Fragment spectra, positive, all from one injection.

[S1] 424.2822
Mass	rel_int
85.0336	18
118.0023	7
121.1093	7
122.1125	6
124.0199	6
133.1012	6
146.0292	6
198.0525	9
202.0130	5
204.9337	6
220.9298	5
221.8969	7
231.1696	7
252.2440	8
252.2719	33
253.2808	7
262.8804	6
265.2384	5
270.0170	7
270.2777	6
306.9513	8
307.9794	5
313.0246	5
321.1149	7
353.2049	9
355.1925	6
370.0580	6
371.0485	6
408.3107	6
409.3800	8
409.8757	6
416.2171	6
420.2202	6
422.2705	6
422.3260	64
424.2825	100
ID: Tentative composition C20H43NO6P+. A better scan would help confirm this. RT = 5.8 min

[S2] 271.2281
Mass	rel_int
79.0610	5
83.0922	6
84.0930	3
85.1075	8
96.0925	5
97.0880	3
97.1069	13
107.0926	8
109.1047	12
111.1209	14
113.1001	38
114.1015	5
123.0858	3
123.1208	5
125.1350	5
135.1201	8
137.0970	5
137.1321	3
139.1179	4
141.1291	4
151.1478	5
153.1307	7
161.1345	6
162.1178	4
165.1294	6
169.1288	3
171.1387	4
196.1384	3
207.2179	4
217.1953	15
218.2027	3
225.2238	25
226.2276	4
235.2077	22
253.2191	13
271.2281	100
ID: Tentative composition C16H31O3+. RT = 5.8 min

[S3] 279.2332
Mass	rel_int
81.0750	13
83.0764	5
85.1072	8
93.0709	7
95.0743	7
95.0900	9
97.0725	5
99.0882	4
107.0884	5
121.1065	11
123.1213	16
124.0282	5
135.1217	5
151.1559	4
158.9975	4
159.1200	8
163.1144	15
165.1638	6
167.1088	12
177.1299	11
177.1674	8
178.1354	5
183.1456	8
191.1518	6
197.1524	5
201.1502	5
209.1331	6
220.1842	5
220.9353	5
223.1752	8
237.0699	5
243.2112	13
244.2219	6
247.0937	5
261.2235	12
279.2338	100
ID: The ion is C18H31O2+. RT = 5.8 min

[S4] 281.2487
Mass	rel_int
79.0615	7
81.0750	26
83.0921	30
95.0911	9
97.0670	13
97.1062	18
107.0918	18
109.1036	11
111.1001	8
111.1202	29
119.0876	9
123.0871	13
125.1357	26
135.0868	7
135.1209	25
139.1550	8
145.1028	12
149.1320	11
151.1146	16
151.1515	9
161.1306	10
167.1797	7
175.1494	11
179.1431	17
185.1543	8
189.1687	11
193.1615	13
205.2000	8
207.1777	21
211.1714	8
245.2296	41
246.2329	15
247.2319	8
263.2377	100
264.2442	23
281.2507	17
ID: The ion is C18H33O2+. Some main peaks are unassigned, so the spectrum may be mixed. RT = 5.9 min

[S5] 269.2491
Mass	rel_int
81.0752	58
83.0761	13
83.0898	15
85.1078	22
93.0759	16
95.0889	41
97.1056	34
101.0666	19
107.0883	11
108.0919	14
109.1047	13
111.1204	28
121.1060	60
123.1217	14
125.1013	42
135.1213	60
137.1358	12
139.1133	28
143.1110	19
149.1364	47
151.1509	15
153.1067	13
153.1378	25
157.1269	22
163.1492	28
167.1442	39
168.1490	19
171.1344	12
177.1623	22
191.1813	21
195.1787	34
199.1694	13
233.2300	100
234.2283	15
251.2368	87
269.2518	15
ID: The ion is C17H33O2+. Some main peaks are unassigned, so the spectrum may be mixed. RT = 6.0 min

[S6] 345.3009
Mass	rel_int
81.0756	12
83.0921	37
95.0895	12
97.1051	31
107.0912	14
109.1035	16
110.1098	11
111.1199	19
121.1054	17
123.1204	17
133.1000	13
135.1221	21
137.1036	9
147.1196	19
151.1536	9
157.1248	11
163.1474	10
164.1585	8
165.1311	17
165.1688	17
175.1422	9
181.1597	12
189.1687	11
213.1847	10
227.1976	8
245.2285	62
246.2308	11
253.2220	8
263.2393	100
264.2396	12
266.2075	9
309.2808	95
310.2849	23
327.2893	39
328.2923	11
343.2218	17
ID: The ion is C20H41O4+. A better scan would help confirm this. RT = 6.0 min

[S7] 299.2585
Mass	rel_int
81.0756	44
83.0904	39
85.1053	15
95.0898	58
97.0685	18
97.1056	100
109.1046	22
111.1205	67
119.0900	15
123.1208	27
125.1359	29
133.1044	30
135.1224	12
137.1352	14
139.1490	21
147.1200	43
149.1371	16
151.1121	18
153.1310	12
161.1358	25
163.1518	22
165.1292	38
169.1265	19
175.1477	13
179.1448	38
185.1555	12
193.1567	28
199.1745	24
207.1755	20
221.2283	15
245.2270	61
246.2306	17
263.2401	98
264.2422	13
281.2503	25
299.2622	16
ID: The ion is C18H35O3+. A better scan would help confirm this. Some main peaks are unassigned, so the spectrum may be mixed. RT = 5.9 min

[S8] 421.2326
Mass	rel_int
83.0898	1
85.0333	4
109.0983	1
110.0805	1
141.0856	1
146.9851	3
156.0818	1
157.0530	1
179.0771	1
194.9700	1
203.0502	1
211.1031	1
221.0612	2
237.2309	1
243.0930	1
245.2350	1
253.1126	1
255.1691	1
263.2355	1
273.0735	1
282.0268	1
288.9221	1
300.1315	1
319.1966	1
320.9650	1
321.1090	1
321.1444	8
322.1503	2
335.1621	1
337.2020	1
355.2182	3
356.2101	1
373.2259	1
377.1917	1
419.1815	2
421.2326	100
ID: Tentatively Tri(butoxyethyl)phosphate, CCCCOCCOP(=O)(OCCOCCCC)OCCOCCCC (C18H39O7P, [M+Na]+). RT = 6.0 min

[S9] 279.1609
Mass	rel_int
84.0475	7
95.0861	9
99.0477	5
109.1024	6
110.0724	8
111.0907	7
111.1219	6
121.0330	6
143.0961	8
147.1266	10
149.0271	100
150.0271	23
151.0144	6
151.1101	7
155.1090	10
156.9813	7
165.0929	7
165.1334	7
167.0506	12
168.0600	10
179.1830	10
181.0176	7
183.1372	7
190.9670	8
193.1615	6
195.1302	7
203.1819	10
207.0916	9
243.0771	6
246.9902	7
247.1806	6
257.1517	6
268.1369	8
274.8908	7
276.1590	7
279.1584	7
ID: Tentative composition C16H23O4+. Some main peaks are unassigned, so the spectrum may be mixed. RT = 6.1 min

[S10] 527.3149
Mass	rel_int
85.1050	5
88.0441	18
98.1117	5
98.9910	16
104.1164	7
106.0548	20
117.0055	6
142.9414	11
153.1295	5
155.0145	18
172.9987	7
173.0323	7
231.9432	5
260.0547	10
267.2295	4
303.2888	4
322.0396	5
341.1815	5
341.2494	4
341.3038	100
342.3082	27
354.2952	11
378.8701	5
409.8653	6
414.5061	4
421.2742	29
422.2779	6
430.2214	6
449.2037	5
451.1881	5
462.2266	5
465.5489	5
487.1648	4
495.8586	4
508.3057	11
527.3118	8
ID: Tentative composition C24H49NO9P+. The selected precursor is its M+1 isotope peak. RT = 5.8 min

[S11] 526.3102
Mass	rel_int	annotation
81.0751	4
88.0441	14
98.9874	5
106.0528	13
140.0685	4
149.1276	6
155.0120	5	C3H8O5P+
173.0253	19
184.0725	8
186.0164	10	C3H9NO6P+
243.0970	3
260.0502	5
279.0451	5
285.2844	4
312.9249	4
320.1943	4
337.2141	6	C16H34O5P+ (C8H15NO4 lost)
339.2965	4
341.3066	100	C21H41O3+ (C3H8NO6P lost)
342.3095	19
347.2487	4
353.1116	4
354.2966	8
355.3050	7
421.2715	22	C21H42O6P+ (C3H7NO3 lost)
422.2822	3
440.2911	5
457.1835	5
472.2031	5
481.0693	4
485.1363	6
505.3226	4
508.3046	24	C24H47NO8P+ (H2O lost)
509.3137	9
524.3511	8
526.3138	17	C24H49NO9P+ precursor
ID: Likely the lipid LPS 18:0 (C24H48NO9P, [M+H]+). A better scan would help confirm this. RT = 6.0 min

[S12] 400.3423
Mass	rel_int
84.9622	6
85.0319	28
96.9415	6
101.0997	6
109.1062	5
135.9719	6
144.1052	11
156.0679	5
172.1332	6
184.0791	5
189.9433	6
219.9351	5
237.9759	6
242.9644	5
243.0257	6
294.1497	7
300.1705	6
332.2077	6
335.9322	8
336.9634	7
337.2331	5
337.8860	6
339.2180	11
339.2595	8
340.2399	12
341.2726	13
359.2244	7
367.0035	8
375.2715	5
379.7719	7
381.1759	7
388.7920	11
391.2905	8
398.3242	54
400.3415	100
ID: Tentative composition C23H46NO4+. RT = 6.1 min

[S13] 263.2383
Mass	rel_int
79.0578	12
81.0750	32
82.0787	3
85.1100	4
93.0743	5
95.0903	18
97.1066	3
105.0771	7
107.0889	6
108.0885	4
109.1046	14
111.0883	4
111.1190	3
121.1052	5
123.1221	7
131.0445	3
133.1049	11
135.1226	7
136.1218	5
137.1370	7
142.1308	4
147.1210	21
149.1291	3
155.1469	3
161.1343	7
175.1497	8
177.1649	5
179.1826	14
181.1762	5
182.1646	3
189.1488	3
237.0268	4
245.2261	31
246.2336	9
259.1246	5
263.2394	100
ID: The ion is C18H31O+. RT = 6.0 min

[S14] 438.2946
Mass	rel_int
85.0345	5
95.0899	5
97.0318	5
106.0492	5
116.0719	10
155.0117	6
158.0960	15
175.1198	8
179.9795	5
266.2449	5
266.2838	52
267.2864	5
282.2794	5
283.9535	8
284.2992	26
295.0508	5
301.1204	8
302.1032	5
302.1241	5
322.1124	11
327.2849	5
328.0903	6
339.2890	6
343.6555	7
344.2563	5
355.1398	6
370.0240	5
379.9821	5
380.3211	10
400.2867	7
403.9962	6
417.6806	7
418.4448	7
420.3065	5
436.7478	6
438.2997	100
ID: The ion is C21H45NO6P+. A better scan would help confirm this. RT = 6.1 min

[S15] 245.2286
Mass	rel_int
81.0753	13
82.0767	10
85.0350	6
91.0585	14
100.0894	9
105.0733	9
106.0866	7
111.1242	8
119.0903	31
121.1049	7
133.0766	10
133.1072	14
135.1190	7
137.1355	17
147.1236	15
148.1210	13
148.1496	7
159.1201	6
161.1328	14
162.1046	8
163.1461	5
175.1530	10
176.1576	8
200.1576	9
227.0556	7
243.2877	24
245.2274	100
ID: Tentative composition C18H29+. A better scan would help confirm this. Some main peaks are unassigned, so the spectrum may be mixed. RT = 6.0 min

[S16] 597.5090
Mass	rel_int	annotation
83.0904	10
95.0896	5
97.1064	18
111.1200	16
123.1235	5
125.1367	12
133.1065	7
139.1519	8
147.1199	4
153.1315	4
153.1685	5
155.1129	4
157.1259	5
161.1352	6
163.1514	6
165.1309	9
165.1693	5
167.1440	4
169.1266	4
179.1452	7	C12H19O+
181.1616	7
183.1422	5
185.1563	8	C11H21O2+
189.1660	4
193.1618	9
197.1588	9
199.1709	4	C12H23O2+
207.1746	5	C14H23O+
211.1715	7	C13H23O2+
225.1867	10	C14H25O2+
245.2277	20	C18H29+
246.2317	5
263.2385	78	C18H31O+
264.2429	15
281.2488	100	C18H33O2+
282.2535	23
ID: The ion is C36H69O6+. A better scan would help confirm this. RT = 6.0 min

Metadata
Source: Homo sapiens
MS platform: impact
Clinical group: healthy
Method: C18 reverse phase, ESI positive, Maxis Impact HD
Time: day 2
Material: feces
Extract: ethanol-water (9:1)
Dataset: Malawi Legume Study
MassIVE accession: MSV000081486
